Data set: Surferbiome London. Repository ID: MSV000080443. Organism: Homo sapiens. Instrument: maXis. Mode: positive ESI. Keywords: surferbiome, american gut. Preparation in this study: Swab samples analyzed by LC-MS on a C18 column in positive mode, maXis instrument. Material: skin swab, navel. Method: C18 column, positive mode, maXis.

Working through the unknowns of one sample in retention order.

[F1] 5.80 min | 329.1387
DOMINANT (above 70% of base peak)	149.0588 [C9H9O2+ (loss of C10H12O3)]
MAJOR (30-70%)	163.0745 [C10H11O2+ (loss of C9H10O3)]
MINOR (10-30%)	150.0609 119.0478 [C8H7O+] 105.0320
TRACE (below 10%)	295.2226 293.2118 164.0799 120.0489 91.0536
ID: [M+H]+ of C19H20O5; best candidate, uncertain: 2-(2-benzoyloxyethoxy)ethyl 4-methylbenzoate, Cc1ccc(C(=O)OCCOCCOC(=O)c2ccccc2)cc1. Estimated probability 0.59.
Ranked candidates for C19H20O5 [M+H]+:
  0.59 2-(2-benzoyloxyethoxy)ethyl 4-methylbenzoate, Cc1ccc(C(=O)OCCOCCOC(=O)c2ccccc2)cc1
  0.41 none of these

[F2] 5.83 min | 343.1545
DOMINANT (above 70% of base peak)	163.0753 [C10H11O2+ (loss of C10H12O3)]
MAJOR (30-70%)	105.0316
MINOR (10-30%)	327.2603 323.2580 95.0837
TRACE (below 10%)	279.2374 247.1736 229.0096 193.0916 165.0853 164.0803 149.1341 119.0455 106.0325
ID: Likely Di(propylene glycol) dibenzoate, CC(COCC(C)OC(=O)c1ccccc1)OC(=O)c1ccccc1 or a close isomer (C20H22O5, [M+H]+). Estimated probability 0.71.
Ranked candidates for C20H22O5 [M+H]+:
  0.43 Di(propylene glycol) dibenzoate, CC(COCC(C)OC(=O)c1ccccc1)OC(=O)c1ccccc1
  0.07 3-(3-benzoyloxypropoxy)propyl benzoate, O=C(OCCCOCCCOC(=O)c1ccccc1)c1ccccc1
  0.06 2-(2-benzoyloxypropoxy)propyl benzoate, CC(COC(=O)c1ccccc1)OCC(C)OC(=O)c1ccccc1
  0.44 none of these

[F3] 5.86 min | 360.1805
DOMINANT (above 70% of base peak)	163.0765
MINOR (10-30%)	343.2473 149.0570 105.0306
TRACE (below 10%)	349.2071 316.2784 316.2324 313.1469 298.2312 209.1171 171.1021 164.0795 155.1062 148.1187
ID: Tentative composition C20H26NO5+.

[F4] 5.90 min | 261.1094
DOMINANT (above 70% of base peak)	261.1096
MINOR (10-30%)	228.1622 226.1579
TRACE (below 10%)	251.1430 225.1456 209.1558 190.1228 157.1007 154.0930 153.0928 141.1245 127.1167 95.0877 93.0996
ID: Tentative composition C13H18NaO4+. This ion alone may not settle the call.

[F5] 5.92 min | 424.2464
DOMINANT (above 70% of base peak)	265.2531 [C18H33O+ (loss of CH6NO6P)]
MAJOR (30-70%)	326.2684 [C19H36NO3+ (loss of H3PO4)] 266.2584
MINOR (10-30%)	424.2473 [C19H39NO7P+ precursor] 422.2703 407.2771 389.2646 349.1740 [C16H30O6P+ (loss of C3H9NO)] 327.2755 282.2813 180.9872 135.1185 127.1163 98.9843 [H4O4P+]
ID: Ion C19H39NO7P+, likely [M+H]+ of C19H38NO7P; structure open. Estimated probability 0.74.
Ranked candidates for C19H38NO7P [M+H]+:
  0.38 2-(hexadecanoylamino)-3-phosphonooxypropanoic acid, CCCCCCCCCCCCCCCC(=O)NC(COP(=O)(O)O)C(=O)O
  0.05 [(2S)-2-(dodecanoylamino)-3-phosphonooxypropyl] butanoate, CCCCCCCCCCCC(=O)NC(COC(=O)CCC)COP(=O)(O)O
  0.03 CCCCCCCC(=O)C(CCCCCC)C(=O)NC(CO)COP(=O)(O)O (in silico)
  0.54 none of these

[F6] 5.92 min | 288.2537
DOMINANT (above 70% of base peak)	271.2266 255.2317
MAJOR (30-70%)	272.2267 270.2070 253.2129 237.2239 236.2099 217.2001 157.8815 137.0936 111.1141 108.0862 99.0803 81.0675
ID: Ion formula C16H34NO3+; adduct and structure open. Much of the strong signal is not assigned to this ion.

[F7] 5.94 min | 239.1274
DOMINANT (above 70% of base peak)	163.0746 [C10H11O2+ (loss of C3H8O2)]
MAJOR (30-70%)	105.0310
MINOR (10-30%)	221.1280 211.2063 206.1268 164.0752 117.0915 [C6H13O2+ (loss of C7H6O2)]
TRACE (below 10%)	221.1960 207.0553 204.0543 181.1210 [C11H17O2+ (loss of C2H2O2)] 117.0048 113.0607 97.1005 [C7H13+ (loss of C6H6O4)]
ID: Ion C13H19O4+, likely [M+H]+ of C13H18O4; structure open. Estimated probability 0.89.
Ranked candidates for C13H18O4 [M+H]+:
  0.37 1-(2-hydroxypropoxy)propan-2-yl benzoate, CC(O)COCC(C)OC(=O)c1ccccc1
  0.08 1-(1-hydroxypropan-2-yloxy)propan-2-yl benzoate, CC(CO)OCC(C)OC(=O)c1ccccc1
  0.55 none of these

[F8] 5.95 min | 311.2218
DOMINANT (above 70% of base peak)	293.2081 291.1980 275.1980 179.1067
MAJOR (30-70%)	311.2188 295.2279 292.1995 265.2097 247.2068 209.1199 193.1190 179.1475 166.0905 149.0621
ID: Tentative composition C18H31O4+. Much of the strong signal is not assigned to this ion.
